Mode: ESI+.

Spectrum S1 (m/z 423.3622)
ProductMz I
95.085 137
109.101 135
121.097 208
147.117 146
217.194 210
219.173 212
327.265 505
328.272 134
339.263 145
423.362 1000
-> C30H47O+; most likely C30H46O as [M+H]+. No structure assigned. RT = 8.4 min

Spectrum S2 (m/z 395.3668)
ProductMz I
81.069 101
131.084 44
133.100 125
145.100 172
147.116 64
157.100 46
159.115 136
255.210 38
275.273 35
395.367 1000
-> Ion formula probably C29H47+. RT = 8.4 min.
Structure candidates, most likely first: 0.19 Ikshusterol, CCC(CCC(C)C1CCC2C3C(O)C=C4CC(O)CCC4(C)C3CCC12C)C(C)C as [M+H-2H2O]+ | 0.04 Stigmast-4-ene-3,6-diol, CCC(CCC(C)C1CCC2C3CC(O)C4=CC(O)CCC4(C)C3CCC12C)C(C)C as [M+H-2H2O]+ | 0.04 CCC(CCC(C)C1CCC2C3C=CC4=CC=CCC4(C)C3CCC12C)C(C)C as [M+H]+ | 0.73 other
Fragment ions: 81.069 C6H9+ | 133.100 C10H13+ | 145.100 C11H13+ | 147.116 C11H15+ | 157.100 C12H13+ | 159.115 C12H15+ | 255.210 C19H27+ | 275.273 C20H35+ | 395.367 precursor

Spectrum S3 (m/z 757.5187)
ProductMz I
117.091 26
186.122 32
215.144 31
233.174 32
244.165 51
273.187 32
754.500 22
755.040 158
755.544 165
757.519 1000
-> Ion formula probably C41H75NO9P+. What was isolated is the M+1 isotope of that ion. RT = 8.4 min

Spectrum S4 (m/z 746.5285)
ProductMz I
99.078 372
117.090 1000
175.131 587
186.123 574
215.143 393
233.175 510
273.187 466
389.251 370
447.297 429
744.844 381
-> No confident match or formula. RT = 8.4 min

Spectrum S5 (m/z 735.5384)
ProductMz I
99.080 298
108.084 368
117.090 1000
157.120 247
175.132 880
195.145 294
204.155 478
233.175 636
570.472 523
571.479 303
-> Low-mass fragments fit 99.080 C6H11O+. RT = 8.4 min

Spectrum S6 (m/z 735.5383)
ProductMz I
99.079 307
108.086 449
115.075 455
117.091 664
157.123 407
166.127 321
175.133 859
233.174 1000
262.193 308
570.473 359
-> Low-mass fragments fit 117.091 C6H13O2+, 115.075 C6H11O2+. RT = 8.4 min

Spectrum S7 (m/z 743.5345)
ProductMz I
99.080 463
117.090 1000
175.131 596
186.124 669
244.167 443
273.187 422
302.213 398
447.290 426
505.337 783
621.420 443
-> Low-mass fragments fit 99.080 C6H11O+. RT = 8.5 min

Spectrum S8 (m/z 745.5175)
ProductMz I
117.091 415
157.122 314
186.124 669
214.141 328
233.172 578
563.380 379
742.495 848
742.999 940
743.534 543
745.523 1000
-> Low-mass fragments fit 157.122 C9H17O2+, 117.091 C6H13O2+. RT = 8.5 min

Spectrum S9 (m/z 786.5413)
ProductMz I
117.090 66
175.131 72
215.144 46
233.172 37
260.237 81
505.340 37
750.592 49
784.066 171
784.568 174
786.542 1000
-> Ion formula probably C46H77NO7P+. This scan alone may not settle the call. RT = 8.5 min

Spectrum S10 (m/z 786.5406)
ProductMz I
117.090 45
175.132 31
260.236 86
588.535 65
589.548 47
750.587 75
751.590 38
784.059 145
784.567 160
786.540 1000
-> Ion formula probably C46H77NO7P+. This scan alone may not settle the call. RT = 8.5 min

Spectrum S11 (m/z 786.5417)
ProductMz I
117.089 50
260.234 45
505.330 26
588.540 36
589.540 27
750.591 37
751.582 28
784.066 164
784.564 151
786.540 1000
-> Ion formula probably C46H77NO7P+. This scan alone may not settle the call. RT = 8.6 min

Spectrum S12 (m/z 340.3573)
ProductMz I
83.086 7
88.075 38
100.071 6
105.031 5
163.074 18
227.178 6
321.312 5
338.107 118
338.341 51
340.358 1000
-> Ion formula probably C22H46NO+. RT = 8.6 min

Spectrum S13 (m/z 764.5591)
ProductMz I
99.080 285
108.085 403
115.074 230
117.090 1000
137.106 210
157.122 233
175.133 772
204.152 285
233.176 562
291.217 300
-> Tentatively the lipid PC 36:4 (C44H80NO8P, [M+H-H2O]+). This scan alone may not settle the call. RT = 8.6 min.
Fragment ions: 99.080 C6H11O+ | 115.074 C6H11O2+ | 117.090 C6H13O2+ | 157.122 C9H17O2+ | 175.133 C9H19O3+ | 233.176 C15H23NO+•

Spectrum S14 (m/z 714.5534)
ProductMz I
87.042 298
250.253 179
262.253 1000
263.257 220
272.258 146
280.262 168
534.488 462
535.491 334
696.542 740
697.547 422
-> Tentatively the lipid HexCer 34:2;O3 (C40H75NO9, [M+H]+). RT = 8.6 min.
Fragment ions: 250.253 C17H32N+ | 262.253 C18H32N+ | 272.258 C16H34NO2+ | 280.262 C18H34NO+ | 534.488 C34H64NO3+ | 697.547 C40H75NO8+•

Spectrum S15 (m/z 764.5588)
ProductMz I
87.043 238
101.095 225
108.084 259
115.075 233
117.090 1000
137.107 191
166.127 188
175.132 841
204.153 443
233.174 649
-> Tentatively the lipid PC 36:4 (C44H80NO8P, [M+H-H2O]+). This scan alone may not settle the call. RT = 8.6 min.
Fragment ions: 101.095 C6H13O+ | 115.075 C6H11O2+ | 117.090 C6H13O2+ | 175.132 C9H19O3+ | 233.174 C12H25O4+

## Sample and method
Species: Homo sapiens
Mass spectrometer: maXis
Sample: material: feces
Study: Danone fermentation study
Repository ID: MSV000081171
